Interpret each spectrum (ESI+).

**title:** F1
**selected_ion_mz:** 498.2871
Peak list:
496.2432 | 173
495.2785 | 234
482.2611 | 208 [C25H40NO6S+ (loss of CH4)]
480.2780 | 539 [C26H42NO5S+ (loss of H2O)]
464.2822 | 854
463.2741 | 173
462.2646 | 1000 [C26H40NO4S+ (loss of 2 H2O)]
337.2511 | 264 [C24H33O+]
319.2344 | 229
229.1568 | 189 [C16H21O+]
208.0645 | 350 [C7H14NO4S+]
175.1460 | 192
131.0718 | 232 [C6H11O3+]
126.0209 | 181 [C2H8NO3S+]
//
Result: Ion formula probably C26H44NO6S+. Likely class: Steroids and steroid derivatives. Estimated probability 0.83. It comes off at 306 s.

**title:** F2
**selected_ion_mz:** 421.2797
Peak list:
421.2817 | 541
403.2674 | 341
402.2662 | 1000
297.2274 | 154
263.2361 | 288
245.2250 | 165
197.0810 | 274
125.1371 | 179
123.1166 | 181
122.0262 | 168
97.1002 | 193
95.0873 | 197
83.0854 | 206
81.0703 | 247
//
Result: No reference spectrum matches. Tentative formulas, best first: C22H37N4O4+, score 0.15. By mass alone: 97.1002 C7H13+, 83.0854 C6H11+, 81.0703 C6H9+. It comes off at 343 s.

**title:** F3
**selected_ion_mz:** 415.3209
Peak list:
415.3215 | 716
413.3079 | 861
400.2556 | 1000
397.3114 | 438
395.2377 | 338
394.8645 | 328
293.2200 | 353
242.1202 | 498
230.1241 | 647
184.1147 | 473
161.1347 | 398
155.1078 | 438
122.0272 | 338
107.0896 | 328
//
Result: Ion formula probably C27H43O3+. Much of the strong signal is not assigned to this ion. It comes off at 313 s.

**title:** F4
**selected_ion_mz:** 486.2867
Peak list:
467.3097 | 365
467.2798 | 389
465.2822 | 545
289.2490 | 356
180.0313 | 904 [C5H10NO4S+]
162.0220 | 1000 [C5H8NO3S+]
147.1180 | 674 [C11H15+]
133.1021 | 422 [C10H13+]
131.0863 | 389 [C10H11+]
126.0254 | 371
123.1169 | 572 [C9H15+]
121.1003 | 515 [C9H13+]
120.0124 | 338
119.0854 | 353 [C9H11+]
//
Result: Ion formula probably C25H44NO6S+. Estimated probability 0.63. It comes off at 312 s.

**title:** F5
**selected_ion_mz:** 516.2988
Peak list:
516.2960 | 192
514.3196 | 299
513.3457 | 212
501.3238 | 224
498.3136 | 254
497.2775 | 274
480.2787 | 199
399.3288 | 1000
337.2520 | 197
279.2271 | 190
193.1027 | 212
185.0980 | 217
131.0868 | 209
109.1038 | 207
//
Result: Ion formula probably C26H46NO7S+. It comes off at 343 s.

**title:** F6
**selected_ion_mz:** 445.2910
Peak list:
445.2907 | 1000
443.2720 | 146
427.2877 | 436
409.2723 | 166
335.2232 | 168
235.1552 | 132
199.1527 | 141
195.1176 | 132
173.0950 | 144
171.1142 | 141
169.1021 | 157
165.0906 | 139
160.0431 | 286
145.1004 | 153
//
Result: Ion formula probably C27H41O5+. This scan alone may not settle the call. It comes off at 347 s.

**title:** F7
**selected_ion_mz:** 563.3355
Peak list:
563.3360 | 1000 [C27H51N2O8S+ (precursor)]
561.3182 | 21
439.3235 | 39
438.3226 | 136
437.3381 | 17
384.2226 | 9 [C20H34NO4S+]
379.2449 | 13
361.2373 | 10 [C19H37O4S+]
277.2183 | 26
144.1029 | 20 [C7H14NO2+]
136.0779 | 13 [C5H14NOS+]
135.1170 | 13 [C10H15+]
126.0226 | 46 [C2H8NO3S+]
121.1014 | 11 [C9H13+]
//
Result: Ion formula probably C27H51N2O8S+. Estimated probability 0.72. It comes off at 304 s.
Ranked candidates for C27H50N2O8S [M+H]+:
  C[N+](C)(C)CC(CC(=O)[O-])OC(=O)CCCCCCCC=CCCCCCCCC(=O)NCCS(=O)(=O)O (in silico) 18%
  something else 82%

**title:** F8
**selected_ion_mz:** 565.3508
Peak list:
565.3511 | 1000 [C27H53N2O8S+ (precursor)]
563.3391 | 321
562.3664 | 35
562.3090 | 63
441.3504 | 35 [C25H49N2O2S+]
440.3369 | 201 [C25H46NO5+]
439.3580 | 40
438.3206 | 51
315.2562 | 64 [C18H35O4+]
162.1165 | 36
144.1011 | 60 [C7H14NO2+]
126.0217 | 96 [C2H8NO3S+]
125.1003 | 34
85.0288 | 41 [C4H5O2+]
//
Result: Likely formula C27H52N2O8S ([M+H]+, ion C27H53N2O8S+). Likely class: Fatty Acyls. This scan alone may not settle the call. Estimated probability 0.87. It comes off at 323 s.
Ranked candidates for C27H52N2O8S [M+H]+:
  C[N+](C)(C)CC(CC(=O)[O-])OC(=O)CCCCCCCCCCCCCCCCC(=O)NCCS(=O)(=O)O (in silico) 18%
  something else 82%

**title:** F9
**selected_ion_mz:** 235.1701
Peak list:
235.1683 | 839 [C15H23O2+ (precursor)]
218.1665 | 78
217.1608 | 1000 [C15H21O+ (loss of H2O)]
216.1754 | 42
206.0707 | 67
191.1783 | 57 [C14H23+ (loss of CO2)]
191.1037 | 46
179.0440 | 48
175.1489 | 49 [C13H19+ (loss of C2H4O2)]
170.1378 | 42
121.1014 | 55 [C9H13+]
119.0864 | 52 [C9H11+]
107.0845 | 56 [C8H11+]
95.0466 | 42
//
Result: [M+H]+ of C15H22O2; a weak lead is Valerenic acid, CC(=CC1CCC(C)C2CCC(C)=C12)C(=O)O or something close to it. Estimated probability 0.54. It comes off at 325 s.
Ranked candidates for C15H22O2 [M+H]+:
  Valerenic acid, CC(=CC1CCC(C)C2CCC(C)=C12)C(=O)O 41%
  something else 59%

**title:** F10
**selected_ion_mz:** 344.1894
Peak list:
344.1883 | 1000 [C17H30NO4S+ (precursor)]
327.1581 | 119
298.1842 | 108 [C16H28NO2S+ (loss of CH2O2)]
273.1898 | 74 [C15H29O2S+ (loss of C2HNO2)]
255.1357 | 101
253.1457 | 102
240.1947 | 145 [C14H26NO2+]
237.1337 | 131
235.1263 | 87
223.1689 | 228 [C14H23O2+]
161.1339 | 123 [C12H17+]
129.0025 | 85
93.0695 | 82 [C7H9+]
84.0458 | 80 [C4H6NO+]
//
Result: Ion formula probably C17H30NO4S+. This scan alone may not settle the call. Estimated probability 0.76. It comes off at 311 s.

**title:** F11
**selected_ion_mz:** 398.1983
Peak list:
382.3198 | 57
361.2198 | 62
318.2204 | 42
308.1644 | 39
279.2006 | 39
249.1806 | 41
236.1708 | 161
235.1697 | 1000 [C15H23O2+]
218.1614 | 134
217.1598 | 738
161.0989 | 42 [C8H17OS+]
160.0472 | 39
147.1153 | 39
97.1031 | 65
//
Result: Ion formula probably C20H32NO5S+. Estimated probability 0.67. It comes off at 326 s.

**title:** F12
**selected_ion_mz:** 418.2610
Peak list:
418.2634 | 958 [C21H40NO5S+ (precursor)]
416.2999 | 1000
416.2507 | 523
400.2495 | 672 [C21H38NO4S+ (loss of H2O)]
400.2220 | 565
279.2323 | 889 [C18H31O2+]
277.2156 | 634 [C18H29O2+]
255.2002 | 336
230.1245 | 538
161.1347 | 359 [C9H21S+]
160.0430 | 802 [C6H10NO2S+]
149.1380 | 309
126.0219 | 496 [C2H8NO3S+]
122.0267 | 363 [C3H8NO2S+]
//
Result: Ion formula probably C21H40NO5S+. This scan alone may not settle the call. Estimated probability 0.73. It comes off at 317 s.

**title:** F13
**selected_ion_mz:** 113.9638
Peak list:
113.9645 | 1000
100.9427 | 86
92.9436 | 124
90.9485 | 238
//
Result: Reads as inorganic or metal-containing ion. This scan alone may not settle the call. Estimated probability 0.77. It comes off at 319 s.

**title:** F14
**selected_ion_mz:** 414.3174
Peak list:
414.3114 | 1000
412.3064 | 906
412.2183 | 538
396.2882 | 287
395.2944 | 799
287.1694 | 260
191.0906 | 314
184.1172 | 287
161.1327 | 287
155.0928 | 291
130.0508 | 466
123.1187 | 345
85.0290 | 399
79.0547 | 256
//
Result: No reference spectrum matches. Formula: undetermined. By mass alone: 161.1327 C12H17+, 85.0290 C4H5O2+, 79.0547 C6H7+. It comes off at 322 s.

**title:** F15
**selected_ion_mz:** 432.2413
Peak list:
430.3128 | 139
415.3234 | 142
414.3079 | 188
414.2311 | 142 [C21H36NO5S+ (loss of H2O)]
413.3087 | 681
395.3011 | 126
386.2431 | 185
270.2153 | 142
269.2118 | 1000 [C16H29O3+]
223.2056 | 661 [C15H27O+]
173.0959 | 141 [C12H13O+]
164.0370 | 314 [C5H10NO3S+]
130.0495 | 134 [C5H8NO3+]
122.0245 | 152 [C6H4NO2+]
//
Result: Likely formula C21H37NO6S ([M+H]+, ion C21H38NO6S+). Likely class: Carboxylic acids and derivatives. This scan alone may not settle the call. Estimated probability 0.87. It comes off at 357 s.

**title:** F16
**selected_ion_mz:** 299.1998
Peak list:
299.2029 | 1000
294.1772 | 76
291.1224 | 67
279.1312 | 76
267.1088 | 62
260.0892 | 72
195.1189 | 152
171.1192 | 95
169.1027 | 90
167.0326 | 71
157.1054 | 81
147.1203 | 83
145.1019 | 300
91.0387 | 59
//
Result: Ion formula probably C20H27O2+. This scan alone may not settle the call. It comes off at 350 s.

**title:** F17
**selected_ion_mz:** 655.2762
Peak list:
655.2759 | 1000 [C33H44NaO12+ (precursor)]
597.2686 | 52
596.2632 | 103
595.2474 | 14 [C31H40NaO10+ (loss of C2H4O2)]
581.2313 | 15 [C30H38NaO10+ (loss of C3H6O2)]
539.2457 | 15
538.2571 | 25
537.2507 | 42
524.2386 | 17
523.2344 | 34
478.2275 | 24
443.3604 | 18
427.3541 | 28
165.0914 | 117 [C10H13O2+]
//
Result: Ion formula probably C33H44NaO12+. This scan alone may not settle the call. Estimated probability 0.60. It comes off at 327 s.

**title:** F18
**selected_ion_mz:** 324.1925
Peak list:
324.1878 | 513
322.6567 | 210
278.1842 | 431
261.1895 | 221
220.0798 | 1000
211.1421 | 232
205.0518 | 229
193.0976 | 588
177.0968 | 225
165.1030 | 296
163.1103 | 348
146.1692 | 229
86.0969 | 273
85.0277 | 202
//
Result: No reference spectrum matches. Formula: undetermined. By mass alone: 86.0969 C5H12N+. Commonly read as 86.0969 (leucine or isoleucine immonium), though other structures fit. It comes off at 306 s.

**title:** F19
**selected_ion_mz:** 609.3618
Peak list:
607.2992 | 145
587.2590 | 180
585.2404 | 155
489.2882 | 222 [C28H41O7+]
471.2800 | 145
434.3354 | 335
433.3327 | 1000 [C27H45O4+]
415.3216 | 227 [C27H43O3+]
299.2310 | 137
271.2024 | 152
269.1908 | 135 [C19H25O+]
197.0820 | 220 [C10H13O4+]
160.0413 | 145
145.1230 | 140 [C8H17O2+]
//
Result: Ion formula probably C33H53O10+. Estimated probability 0.80. It comes off at 344 s.

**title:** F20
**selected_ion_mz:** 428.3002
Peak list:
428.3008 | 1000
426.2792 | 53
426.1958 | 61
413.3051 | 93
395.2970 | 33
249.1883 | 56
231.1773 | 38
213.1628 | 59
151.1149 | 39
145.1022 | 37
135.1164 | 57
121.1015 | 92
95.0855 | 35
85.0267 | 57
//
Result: Ion formula probably C23H42NO6+. This scan alone may not settle the call. It comes off at 310 s.

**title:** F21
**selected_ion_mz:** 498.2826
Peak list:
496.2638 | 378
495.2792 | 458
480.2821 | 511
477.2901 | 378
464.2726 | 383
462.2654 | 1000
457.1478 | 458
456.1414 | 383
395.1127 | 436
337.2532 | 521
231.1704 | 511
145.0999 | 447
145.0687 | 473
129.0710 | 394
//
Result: Ion formula probably C26H44NO6S+. This scan alone may not settle the call. It comes off at 355 s.

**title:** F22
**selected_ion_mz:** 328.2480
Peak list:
328.2486 | 1000 [C18H34NO4+ (precursor)]
312.1632 | 81
309.1992 | 31
293.2141 | 28 [C18H29O3+ (loss of H2O + NH3)]
269.1774 | 93 [C15H25O4+ (loss of C3H9N)]
244.1399 | 40
226.1348 | 37
225.1304 | 119
212.1644 | 35 [C12H22NO2+]
160.0435 | 46
141.1288 | 77 [C9H17O+]
123.1174 | 30 [C9H15+]
86.0313 | 30
85.0285 | 227 [C4H5O2+]
//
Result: Ion formula probably C18H34NO4+. Estimated probability 0.60. It comes off at 310 s.

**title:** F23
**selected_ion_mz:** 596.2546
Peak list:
594.3571 | 126
593.3322 | 217
498.2875 | 545 [C26H44NO6S+ (loss of H2O4S)]
481.2888 | 126
480.2764 | 598
463.2691 | 458
462.2657 | 1000
338.2515 | 127
337.2539 | 298
299.1414 | 443 [C22H19O+]
227.1434 | 145 [C16H19O+]
209.1328 | 129 [C16H17+]
171.1140 | 150
126.0230 | 221 [C2H8NO3S+]
//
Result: [M+H]+ of C26H45NO10S2; a weak lead is 3-Sulfocholyltaurine, CC(CCC(=O)NCCS(=O)(=O)O)C1CCC2C3C(O)CC4CC(OS(=O)(=O)O)CCC4(C)C3CC(O)C12C or something close to it. Estimated probability 0.51. It comes off at 334 s.
Ranked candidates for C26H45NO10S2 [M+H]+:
  3-Sulfocholyltaurine, CC(CCC(=O)NCCS(=O)(=O)O)C1CCC2C3C(O)CC4CC(OS(=O)(=O)O)CCC4(C)C3CC(O)C12C 32%
  CC(CCC(=O)NCCS(=O)(=O)O)C1CCC2C3C(OS(=O)(=O)O)CC4CC(O)CCC4(C)C3CC(O)C12C 7%
  CC(CCC(=O)NCCS(=O)(=O)O)C1CCC2C3C(OS(=O)(=O)O)C(O)C4CC(O)CCC4(C)C3CCC12C 3%
  something else 58%

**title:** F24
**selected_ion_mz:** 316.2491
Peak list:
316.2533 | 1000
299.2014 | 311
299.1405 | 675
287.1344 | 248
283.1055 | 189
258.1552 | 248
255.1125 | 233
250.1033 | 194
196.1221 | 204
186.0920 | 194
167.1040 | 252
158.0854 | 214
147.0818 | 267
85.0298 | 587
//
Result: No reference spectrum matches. Formula: undetermined. By mass alone: 85.0298 C4H5O2+. It comes off at 315 s.

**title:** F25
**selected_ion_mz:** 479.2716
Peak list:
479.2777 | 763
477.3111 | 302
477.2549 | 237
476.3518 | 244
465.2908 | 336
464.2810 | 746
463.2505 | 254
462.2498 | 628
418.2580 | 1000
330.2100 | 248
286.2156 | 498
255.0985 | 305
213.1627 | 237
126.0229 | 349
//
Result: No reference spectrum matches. Formula: undetermined. It comes off at 309 s.

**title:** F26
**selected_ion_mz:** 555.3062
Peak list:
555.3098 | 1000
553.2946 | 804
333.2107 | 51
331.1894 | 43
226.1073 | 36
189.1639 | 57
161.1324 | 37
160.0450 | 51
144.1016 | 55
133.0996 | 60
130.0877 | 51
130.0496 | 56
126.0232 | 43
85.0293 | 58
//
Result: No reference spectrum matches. Tentative formulas, best first: C31H43N2O7+, score 0.52. If right, neutral C31H42N2O7, [M+H]+. Under C31H43N2O7+: fragments: 226.1073 C11H16NO4+, 189.1639 C14H21+, 161.1324 C12H17+, 144.1016 C7H14NO2+, 133.0996 C10H13+, 130.0877 C6H12NO2+, 130.0496 C5H8NO3+, 85.0293 C4H5O2+. It comes off at 322 s.

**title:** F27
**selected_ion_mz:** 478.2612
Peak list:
478.2622 | 1000 [C26H40NO5S+ (precursor)]
476.3170 | 144
464.2826 | 175
353.2462 | 165 [C24H33O2+]
335.2347 | 150 [C24H31O+]
330.2093 | 155
295.2297 | 101
208.0639 | 128 [C7H14NO4S+]
175.1454 | 124
171.1159 | 122 [C13H15+]
160.0424 | 153 [C6H10NO2S+]
149.1314 | 105 [C11H17+]
135.1181 | 120 [C10H15+]
126.0226 | 258 [C2H8NO3S+]
//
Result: Composition C26H40NO5S+; not identified further. This scan alone may not settle the call. Estimated probability 0.92. It comes off at 321 s.

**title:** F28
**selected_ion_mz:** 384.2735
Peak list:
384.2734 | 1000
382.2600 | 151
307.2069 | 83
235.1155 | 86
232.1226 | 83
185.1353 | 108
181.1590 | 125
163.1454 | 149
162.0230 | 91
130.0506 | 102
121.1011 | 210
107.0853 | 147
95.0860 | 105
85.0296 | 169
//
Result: Ion formula probably C21H38NO5+. It comes off at 334 s.

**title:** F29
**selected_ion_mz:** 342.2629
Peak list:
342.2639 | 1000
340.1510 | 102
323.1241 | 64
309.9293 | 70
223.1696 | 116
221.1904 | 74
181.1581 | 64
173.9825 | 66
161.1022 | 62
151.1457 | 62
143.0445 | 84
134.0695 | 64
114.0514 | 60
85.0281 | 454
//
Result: Ion formula probably C19H36NO4+. This scan alone may not settle the call. It comes off at 350 s.

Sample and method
Species: Mus musculus
MS platform: maXis
Extract: ethanol-water (9:1)
Health: NASH, obesity, HCC,CD8KO, ABX
Material: feces
Genotype: Cd8a knockout
Method: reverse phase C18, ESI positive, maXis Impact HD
Treatment: high-fat diet
Antibiotics: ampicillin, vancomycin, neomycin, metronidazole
Strain: C57Bl/6
Time: 11 months
Title: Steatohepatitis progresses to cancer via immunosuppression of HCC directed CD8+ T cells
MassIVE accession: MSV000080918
